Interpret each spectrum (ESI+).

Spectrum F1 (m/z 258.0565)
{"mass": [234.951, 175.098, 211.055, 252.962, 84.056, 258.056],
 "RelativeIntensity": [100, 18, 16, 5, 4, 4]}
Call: Best ion formula, uncertain: C9H11ClN5O2+. What was isolated is the M+2 isotope of that ion. It comes off at 167 s.

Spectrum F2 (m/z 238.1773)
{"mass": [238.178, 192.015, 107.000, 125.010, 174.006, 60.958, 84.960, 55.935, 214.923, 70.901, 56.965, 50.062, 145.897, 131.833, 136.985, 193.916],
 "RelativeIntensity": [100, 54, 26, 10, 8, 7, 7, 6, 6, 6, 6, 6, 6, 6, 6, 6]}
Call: Composition C12H25NNaO2+; not identified further. This ion alone may not settle the call. It comes off at 254 s.

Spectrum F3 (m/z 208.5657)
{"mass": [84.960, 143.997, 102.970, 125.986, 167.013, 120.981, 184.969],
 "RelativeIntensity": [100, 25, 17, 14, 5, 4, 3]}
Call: Reads as inorganic or metal-containing ion. It comes off at 270 s.

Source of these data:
MS platform: Q Exactive Plus
This injection: state: AL; setting: city: Pinson; method: C18 reverse phase, positive mode, Q Exactive Plus; extract: methanol/dichloromethane/ethyl acetate/acetonitrile 1:1:1:1; material: backyard soil
Dataset: Universtiy of Oklahoma USA soils 2019
Accession: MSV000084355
